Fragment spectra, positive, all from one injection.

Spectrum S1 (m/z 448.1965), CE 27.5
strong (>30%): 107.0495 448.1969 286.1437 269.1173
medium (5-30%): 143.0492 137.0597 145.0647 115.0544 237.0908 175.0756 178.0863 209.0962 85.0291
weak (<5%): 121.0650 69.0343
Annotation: [M+H]+ of C23H29NO8; a weak lead is COc1cc2c(cc1O)C(Cc1ccc(OC3OC(CO)C(O)C(O)C3O)cc1)NCC2 or something close to it. Class: Isoquinolines and derivatives.
Chance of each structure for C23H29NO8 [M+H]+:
COc1cc2c(cc1O)C(Cc1ccc(OC3OC(CO)C(O)C(O)C3O)cc1)NCC2, p=0.18
other, p=0.82
Peak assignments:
69.0343: C4H5O+
85.0291: C4H5O2+
107.0495: C7H7O+
115.0544: C9H7+
121.0650: C8H9O+
137.0597: C8H9O2+
143.0492: C10H7O+
145.0647: C10H9O+
175.0756: C11H11O2+
178.0863: C10H12NO2+
209.0962: C15H13O+
237.0908: C16H13O2+
269.1173: C17H17O3+
286.1437: C17H20NO3+
448.1969: C23H30NO8+ precursor

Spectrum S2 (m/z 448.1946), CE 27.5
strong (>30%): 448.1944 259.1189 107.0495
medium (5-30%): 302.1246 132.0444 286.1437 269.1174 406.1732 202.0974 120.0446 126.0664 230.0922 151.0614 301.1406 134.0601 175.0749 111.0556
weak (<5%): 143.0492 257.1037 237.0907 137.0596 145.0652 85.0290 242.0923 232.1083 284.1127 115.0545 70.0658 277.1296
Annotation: [M+H]+ of C19H25N7O6; a weak lead is NC1=NC2NCC(CNc3ccc(C(=O)NC(CCC(=O)O)C(=O)O)cc3)NC2C(=O)N1 or something close to it. Class: Carboxylic acids and derivatives.
Chance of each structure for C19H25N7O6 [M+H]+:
NC1=NC2NCC(CNc3ccc(C(=O)NC(CCC(=O)O)C(=O)O)cc3)NC2C(=O)N1, p=0.37
other, p=0.63
Peak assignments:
70.0658: C4H8N+
85.0290: C4H5O2+
107.0495: C7H7O+
111.0556: C5H7N2O+
115.0545: C9H7+
120.0446: C7H6NO+
126.0664: C5H8N3O+
132.0444: C8H6NO+
134.0601: C8H8NO+
137.0596: C8H9O2+
143.0492: C10H7O+
145.0652: C10H9O+
151.0614: C6H7N4O+
175.0749: C11H11O2+
202.0974: C11H12N3O+
230.0922: C12H12N3O2+
232.1083: C12H14N3O2+
242.0923: C13H12N3O2+
257.1037: C13H13N4O2+
259.1189: C13H15N4O2+
277.1296: C13H17N4O3+
284.1127: C13H18NO6+
302.1246: C14H16N5O3+
406.1732: C18H24N5O6+
448.1944: C19H26N7O6+ precursor

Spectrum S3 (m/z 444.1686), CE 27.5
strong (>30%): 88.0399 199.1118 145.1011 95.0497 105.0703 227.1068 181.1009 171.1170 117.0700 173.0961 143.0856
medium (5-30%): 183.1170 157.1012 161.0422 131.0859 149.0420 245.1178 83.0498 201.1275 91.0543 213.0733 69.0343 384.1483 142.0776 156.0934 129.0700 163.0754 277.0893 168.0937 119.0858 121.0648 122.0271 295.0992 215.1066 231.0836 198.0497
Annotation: Tentative formulas, best first: C20H30NO8S+ (score 0.75, explains 96%); C23H27ClN3O4+ (score 0.13, explains 87%). Assuming C20H30NO8S+: main product ions: 384.1483 C18H26NO6S+, 295.0992 C15H19O4S+, 277.0893 C15H17O3S+, 245.1178 C15H17O3+, 231.0836 C14H15OS+, 227.1068 C15H15O2+, 215.1066 C14H15O2+, 213.0733 C14H13S+, 201.1275 C14H17O+, 199.1118 C14H15O+, 183.1170 C14H15+, 181.1009 C14H13+, 173.0961 C12H13O+, 171.1170 C13H15+, 163.0754 C10H11O2+, 161.0422 C10H9S+, 157.1012 C12H13+, 149.0420 C9H9S+, 145.1011 C11H13+, 143.0856 C11H11+, 131.0859 C10H11+, 129.0700 C10H9+, 121.0648 C8H9O+, 119.0858 C9H11+, 117.0700 C9H9+, 105.0703 C8H9+, 95.0497 C6H7O+, 91.0543 C7H7+, 83.0498 C5H7O+, 69.0343 C4H5O+. Losses from the precursor: C2H4O2 to 384.1483.

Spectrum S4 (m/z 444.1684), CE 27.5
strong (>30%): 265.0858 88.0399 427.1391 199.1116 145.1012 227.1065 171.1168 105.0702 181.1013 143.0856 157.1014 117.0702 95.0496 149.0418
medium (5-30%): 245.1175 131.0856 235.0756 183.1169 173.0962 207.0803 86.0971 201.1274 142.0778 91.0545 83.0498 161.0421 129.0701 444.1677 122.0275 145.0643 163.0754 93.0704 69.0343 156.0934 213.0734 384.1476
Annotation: Losses from the precursor: C2H4O2 to 384.1476. Small ions: 171.1168 C13H15+, 157.1014 C12H13+, 145.1012 C11H13+, 143.0856 C11H11+, 131.0856 C10H11+, 129.0701 C10H9+, 117.0702 C9H9+, 105.0702 C8H9+, 95.0496 C6H7O+, 93.0704 C7H9+, 91.0545 C7H7+, 88.0399 C3H6NO2+.

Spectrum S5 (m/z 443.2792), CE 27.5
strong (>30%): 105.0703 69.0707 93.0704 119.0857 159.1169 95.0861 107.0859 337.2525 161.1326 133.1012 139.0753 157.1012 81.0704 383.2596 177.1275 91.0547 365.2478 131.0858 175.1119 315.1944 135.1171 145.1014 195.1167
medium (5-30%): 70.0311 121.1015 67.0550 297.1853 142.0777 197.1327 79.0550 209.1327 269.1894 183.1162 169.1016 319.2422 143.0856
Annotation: Ion formula probably C27H39O5+.
Peak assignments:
67.0550: C5H7+
69.0707: C5H9+
79.0550: C6H7+
81.0704: C6H9+
91.0547: C7H7+
93.0704: C7H9+
95.0861: C7H11+
105.0703: C8H9+
107.0859: C8H11+
119.0857: C9H11+
121.1015: C9H13+
131.0858: C10H11+
133.1012: C10H13+
135.1171: C10H15+
139.0753: C8H11O2+
142.0777: C11H10+•
143.0856: C11H11+
145.1014: C11H13+
157.1012: C12H13+
159.1169: C12H15+
161.1326: C12H17+
169.1016: C13H13+
175.1119: C12H15O+
177.1275: C12H17O+
183.1162: C14H15+
195.1167: C15H15+
197.1327: C15H17+
209.1327: C16H17+
269.1894: C19H25O+
297.1853: C20H25O2+
319.2422: C24H31+
337.2525: C24H33O+
365.2478: C25H33O2+
383.2596: C25H35O3+

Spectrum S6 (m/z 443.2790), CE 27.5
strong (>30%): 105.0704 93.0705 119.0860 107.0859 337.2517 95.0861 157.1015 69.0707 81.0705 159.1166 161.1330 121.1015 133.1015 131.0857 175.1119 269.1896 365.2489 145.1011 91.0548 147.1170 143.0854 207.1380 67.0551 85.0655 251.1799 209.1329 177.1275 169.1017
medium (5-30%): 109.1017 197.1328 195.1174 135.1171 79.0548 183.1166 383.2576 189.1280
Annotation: Ion formula probably C27H39O5+.
Peak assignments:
67.0551: C5H7+
69.0707: C5H9+
79.0548: C6H7+
81.0705: C6H9+
85.0655: C5H9O+
91.0548: C7H7+
93.0705: C7H9+
95.0861: C7H11+
105.0704: C8H9+
107.0859: C8H11+
109.1017: C8H13+
119.0860: C9H11+
121.1015: C9H13+
131.0857: C10H11+
133.1015: C10H13+
135.1171: C10H15+
143.0854: C11H11+
145.1011: C11H13+
147.1170: C11H15+
157.1015: C12H13+
159.1166: C12H15+
161.1330: C12H17+
169.1017: C13H13+
175.1119: C12H15O+
177.1275: C12H17O+
183.1166: C14H15+
189.1280: C13H17O+
195.1174: C15H15+
197.1328: C15H17+
207.1380: C13H19O2+
209.1329: C16H17+
251.1799: C19H23+
269.1896: C19H25O+
365.2489: C25H33O2+
383.2576: C25H35O3+

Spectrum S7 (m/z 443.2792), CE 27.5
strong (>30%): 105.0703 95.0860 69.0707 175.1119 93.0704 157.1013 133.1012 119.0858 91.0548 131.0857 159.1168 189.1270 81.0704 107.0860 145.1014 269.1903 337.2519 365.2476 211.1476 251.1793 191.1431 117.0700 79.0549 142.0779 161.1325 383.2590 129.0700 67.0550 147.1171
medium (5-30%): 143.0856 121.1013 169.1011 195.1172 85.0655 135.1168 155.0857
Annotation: Ion formula probably C27H39O5+.
Peak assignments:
67.0550: C5H7+
69.0707: C5H9+
79.0549: C6H7+
81.0704: C6H9+
85.0655: C5H9O+
91.0548: C7H7+
93.0704: C7H9+
95.0860: C7H11+
105.0703: C8H9+
107.0860: C8H11+
117.0700: C9H9+
119.0858: C9H11+
121.1013: C9H13+
129.0700: C10H9+
131.0857: C10H11+
133.1012: C10H13+
135.1168: C10H15+
142.0779: C11H10+•
143.0856: C11H11+
145.1014: C11H13+
147.1171: C11H15+
155.0857: C12H11+
157.1013: C12H13+
159.1168: C12H15+
161.1325: C12H17+
169.1011: C13H13+
175.1119: C12H15O+
189.1270: C13H17O+
191.1431: C13H19O+
195.1172: C15H15+
211.1476: C16H19+
251.1793: C19H23+
269.1903: C19H25O+
337.2519: C24H33O+
365.2476: C25H33O2+
383.2590: C25H35O3+

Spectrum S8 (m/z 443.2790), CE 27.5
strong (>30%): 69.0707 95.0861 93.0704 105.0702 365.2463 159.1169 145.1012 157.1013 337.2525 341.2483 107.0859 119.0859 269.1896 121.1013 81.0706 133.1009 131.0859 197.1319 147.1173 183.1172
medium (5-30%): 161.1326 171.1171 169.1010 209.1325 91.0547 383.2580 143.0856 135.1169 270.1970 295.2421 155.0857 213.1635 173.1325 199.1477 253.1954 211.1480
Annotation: Ion formula probably C27H39O5+.
Peak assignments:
69.0707: C5H9+
81.0706: C6H9+
91.0547: C7H7+
93.0704: C7H9+
95.0861: C7H11+
105.0702: C8H9+
107.0859: C8H11+
119.0859: C9H11+
121.1013: C9H13+
131.0859: C10H11+
133.1009: C10H13+
135.1169: C10H15+
143.0856: C11H11+
145.1012: C11H13+
147.1173: C11H15+
155.0857: C12H11+
157.1013: C12H13+
159.1169: C12H15+
161.1326: C12H17+
169.1010: C13H13+
171.1171: C13H15+
173.1325: C13H17+
183.1172: C14H15+
197.1319: C15H17+
199.1477: C15H19+
209.1325: C16H17+
211.1480: C16H19+
213.1635: C16H21+
253.1954: C19H25+
269.1896: C19H25O+
295.2421: C22H31+
337.2525: C24H33O+
341.2483: C23H33O2+
383.2580: C25H35O3+

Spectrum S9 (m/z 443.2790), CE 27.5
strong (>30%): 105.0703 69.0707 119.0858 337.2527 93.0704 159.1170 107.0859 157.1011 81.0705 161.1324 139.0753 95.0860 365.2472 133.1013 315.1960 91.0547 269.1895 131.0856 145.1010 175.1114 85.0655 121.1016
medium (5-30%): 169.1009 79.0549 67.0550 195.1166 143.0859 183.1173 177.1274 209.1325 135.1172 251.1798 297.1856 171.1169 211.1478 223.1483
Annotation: Ion formula probably C27H39O5+.
Peak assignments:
67.0550: C5H7+
69.0707: C5H9+
79.0549: C6H7+
81.0705: C6H9+
85.0655: C5H9O+
91.0547: C7H7+
93.0704: C7H9+
95.0860: C7H11+
105.0703: C8H9+
107.0859: C8H11+
119.0858: C9H11+
121.1016: C9H13+
131.0856: C10H11+
133.1013: C10H13+
135.1172: C10H15+
139.0753: C8H11O2+
143.0859: C11H11+
145.1010: C11H13+
157.1011: C12H13+
159.1170: C12H15+
161.1324: C12H17+
169.1009: C13H13+
171.1169: C13H15+
175.1114: C12H15O+
177.1274: C12H17O+
183.1173: C14H15+
195.1166: C15H15+
209.1325: C16H17+
211.1478: C16H19+
223.1483: C17H19+
251.1798: C19H23+
269.1895: C19H25O+
297.1856: C20H25O2+
315.1960: C20H27O3+
337.2527: C24H33O+
365.2472: C25H33O2+

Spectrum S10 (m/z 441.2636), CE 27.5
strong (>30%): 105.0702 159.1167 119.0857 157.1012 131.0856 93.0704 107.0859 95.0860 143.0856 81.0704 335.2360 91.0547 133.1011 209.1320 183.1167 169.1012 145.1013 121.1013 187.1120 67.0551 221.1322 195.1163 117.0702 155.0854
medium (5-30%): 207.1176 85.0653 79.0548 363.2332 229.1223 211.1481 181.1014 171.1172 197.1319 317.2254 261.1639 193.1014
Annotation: Ion formula probably C27H37O5+.
Peak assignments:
67.0551: C5H7+
79.0548: C6H7+
81.0704: C6H9+
85.0653: C5H9O+
91.0547: C7H7+
93.0704: C7H9+
95.0860: C7H11+
105.0702: C8H9+
107.0859: C8H11+
117.0702: C9H9+
119.0857: C9H11+
121.1013: C9H13+
131.0856: C10H11+
133.1011: C10H13+
143.0856: C11H11+
145.1013: C11H13+
155.0854: C12H11+
157.1012: C12H13+
159.1167: C12H15+
169.1012: C13H13+
171.1172: C13H15+
181.1014: C14H13+
183.1167: C14H15+
187.1120: C13H15O+
193.1014: C15H13+
195.1163: C15H15+
197.1319: C15H17+
207.1176: C16H15+
209.1320: C16H17+
211.1481: C16H19+
221.1322: C17H17+
229.1223: C15H17O2+
261.1639: C20H21+
363.2332: C25H31O2+

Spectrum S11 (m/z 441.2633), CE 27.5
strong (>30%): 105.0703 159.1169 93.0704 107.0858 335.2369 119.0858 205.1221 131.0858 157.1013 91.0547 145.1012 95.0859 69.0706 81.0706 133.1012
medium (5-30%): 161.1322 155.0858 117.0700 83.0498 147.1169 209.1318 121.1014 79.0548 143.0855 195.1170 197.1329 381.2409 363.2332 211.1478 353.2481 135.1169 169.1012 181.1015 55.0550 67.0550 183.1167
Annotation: Ion formula probably C27H37O5+.
Peak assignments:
55.0550: C4H7+
67.0550: C5H7+
69.0706: C5H9+
79.0548: C6H7+
81.0706: C6H9+
83.0498: C5H7O+
91.0547: C7H7+
93.0704: C7H9+
95.0859: C7H11+
105.0703: C8H9+
107.0858: C8H11+
117.0700: C9H9+
119.0858: C9H11+
121.1014: C9H13+
131.0858: C10H11+
133.1012: C10H13+
135.1169: C10H15+
143.0855: C11H11+
145.1012: C11H13+
147.1169: C11H15+
155.0858: C12H11+
157.1013: C12H13+
159.1169: C12H15+
161.1322: C12H17+
169.1012: C13H13+
181.1015: C14H13+
183.1167: C14H15+
195.1170: C15H15+
197.1329: C15H17+
205.1221: C13H17O2+
209.1318: C16H17+
211.1478: C16H19+
335.2369: C24H31O+
353.2481: C24H33O2+
363.2332: C25H31O2+

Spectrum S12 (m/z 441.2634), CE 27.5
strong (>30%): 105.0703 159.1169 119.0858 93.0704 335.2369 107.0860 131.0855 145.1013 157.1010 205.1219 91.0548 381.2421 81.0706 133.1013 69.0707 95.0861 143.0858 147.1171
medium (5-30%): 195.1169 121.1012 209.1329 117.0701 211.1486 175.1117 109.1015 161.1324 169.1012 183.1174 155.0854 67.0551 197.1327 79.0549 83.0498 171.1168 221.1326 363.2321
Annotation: Ion formula probably C27H37O5+.
Peak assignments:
67.0551: C5H7+
69.0707: C5H9+
79.0549: C6H7+
81.0706: C6H9+
83.0498: C5H7O+
91.0548: C7H7+
93.0704: C7H9+
95.0861: C7H11+
105.0703: C8H9+
107.0860: C8H11+
109.1015: C8H13+
117.0701: C9H9+
119.0858: C9H11+
121.1012: C9H13+
131.0855: C10H11+
133.1013: C10H13+
143.0858: C11H11+
145.1013: C11H13+
147.1171: C11H15+
155.0854: C12H11+
157.1010: C12H13+
159.1169: C12H15+
161.1324: C12H17+
169.1012: C13H13+
171.1168: C13H15+
175.1117: C12H15O+
183.1174: C14H15+
195.1169: C15H15+
197.1327: C15H17+
205.1219: C13H17O2+
209.1329: C16H17+
211.1486: C16H19+
221.1326: C17H17+
335.2369: C24H31O+
363.2321: C25H31O2+
381.2421: C25H33O3+

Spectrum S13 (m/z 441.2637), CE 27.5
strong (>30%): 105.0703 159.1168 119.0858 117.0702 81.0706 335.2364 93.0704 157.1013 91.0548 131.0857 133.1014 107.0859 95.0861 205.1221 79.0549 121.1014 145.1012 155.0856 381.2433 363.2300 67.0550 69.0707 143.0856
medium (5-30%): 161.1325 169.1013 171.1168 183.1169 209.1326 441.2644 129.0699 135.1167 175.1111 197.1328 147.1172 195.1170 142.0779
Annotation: Ion formula probably C27H37O5+.
Peak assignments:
67.0550: C5H7+
69.0707: C5H9+
79.0549: C6H7+
81.0706: C6H9+
91.0548: C7H7+
93.0704: C7H9+
95.0861: C7H11+
105.0703: C8H9+
107.0859: C8H11+
117.0702: C9H9+
119.0858: C9H11+
121.1014: C9H13+
129.0699: C10H9+
131.0857: C10H11+
133.1014: C10H13+
135.1167: C10H15+
142.0779: C11H10+•
143.0856: C11H11+
145.1012: C11H13+
147.1172: C11H15+
155.0856: C12H11+
157.1013: C12H13+
159.1168: C12H15+
161.1325: C12H17+
169.1013: C13H13+
171.1168: C13H15+
175.1111: C12H15O+
183.1169: C14H15+
195.1170: C15H15+
197.1328: C15H17+
205.1221: C13H17O2+
209.1326: C16H17+
335.2364: C24H31O+
381.2433: C25H33O3+
441.2644: C27H37O5+ precursor

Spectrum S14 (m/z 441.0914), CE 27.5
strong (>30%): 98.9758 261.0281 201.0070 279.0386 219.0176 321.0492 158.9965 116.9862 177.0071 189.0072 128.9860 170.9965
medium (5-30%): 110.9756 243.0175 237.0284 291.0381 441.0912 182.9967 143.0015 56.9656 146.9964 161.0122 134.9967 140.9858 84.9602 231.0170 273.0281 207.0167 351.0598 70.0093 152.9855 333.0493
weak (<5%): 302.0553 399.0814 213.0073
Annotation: Reads as metal adduct ion.

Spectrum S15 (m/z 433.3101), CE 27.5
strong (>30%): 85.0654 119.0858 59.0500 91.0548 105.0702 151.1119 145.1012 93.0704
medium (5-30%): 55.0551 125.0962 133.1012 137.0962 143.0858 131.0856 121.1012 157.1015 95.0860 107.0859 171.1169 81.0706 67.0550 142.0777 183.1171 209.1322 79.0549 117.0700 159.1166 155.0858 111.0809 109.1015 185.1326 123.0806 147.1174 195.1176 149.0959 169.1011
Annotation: Ion formula probably C30H41O2+. Class: Prenol lipids.
Chance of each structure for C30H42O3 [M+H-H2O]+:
CC(C=CC=C(C)C=CC1=C(C)CC(O)CC1(C)C)=CC=CC=C(C)C=CC(=O)C(C)(C)O, p=0.06
CC(C=CC=C(C)C=CC12OC1(C)CC(O)CC2(C)C)=CC=CC=C(C)C=CC=C(C)CO (in silico), p=0.05
other, p=0.89
Peak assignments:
55.0551: C4H7+
59.0500: C3H7O+
67.0550: C5H7+
79.0549: C6H7+
81.0706: C6H9+
85.0654: C5H9O+
91.0548: C7H7+
93.0704: C7H9+
95.0860: C7H11+
105.0702: C8H9+
107.0859: C8H11+
109.1015: C8H13+
111.0809: C7H11O+
117.0700: C9H9+
119.0858: C9H11+
121.1012: C9H13+
123.0806: C8H11O+
125.0962: C8H13O+
131.0856: C10H11+
133.1012: C10H13+
137.0962: C9H13O+
142.0777: C11H10+•
143.0858: C11H11+
145.1012: C11H13+
147.1174: C11H15+
149.0959: C10H13O+
151.1119: C10H15O+
155.0858: C12H11+
157.1015: C12H13+
159.1166: C12H15+
169.1011: C13H13+
171.1169: C13H15+
183.1171: C14H15+
185.1326: C14H17+
195.1176: C15H15+
209.1322: C16H17+

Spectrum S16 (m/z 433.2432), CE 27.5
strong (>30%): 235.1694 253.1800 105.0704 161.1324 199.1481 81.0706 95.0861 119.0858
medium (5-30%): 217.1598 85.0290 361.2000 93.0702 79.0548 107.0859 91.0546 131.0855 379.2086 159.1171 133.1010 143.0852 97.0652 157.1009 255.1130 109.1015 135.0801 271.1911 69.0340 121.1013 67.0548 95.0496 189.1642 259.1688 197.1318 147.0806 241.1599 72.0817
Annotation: Ion C21H37O9+, likely [M+H]+ of C21H36O9; structure open.
Peak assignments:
67.0548: C5H7+
69.0340: C4H5O+
79.0548: C6H7+
81.0706: C6H9+
85.0290: C4H5O2+
91.0546: C7H7+
93.0702: C7H9+
95.0496: C6H7O+
95.0861: C7H11+
97.0652: C6H9O+
105.0704: C8H9+
107.0859: C8H11+
109.1015: C8H13+
119.0858: C9H11+
121.1013: C9H13+
131.0855: C10H11+
133.1010: C10H13+
135.0801: C9H11O+
143.0852: C11H11+
147.0806: C10H11O+
157.1009: C12H13+
159.1171: C12H15+
161.1324: C12H17+
189.1642: C14H21+
197.1318: C15H17+
199.1481: C15H19+
217.1598: C15H21O+
235.1694: C15H23O2+
253.1800: C15H25O3+
271.1911: C15H27O4+

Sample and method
Source given for the study: Liriodendron chinense
Mass spectrometer: Q Exactive
Dataset: Reference metabolome of Liriodendron chinense, several tissues, redundant spectra removed
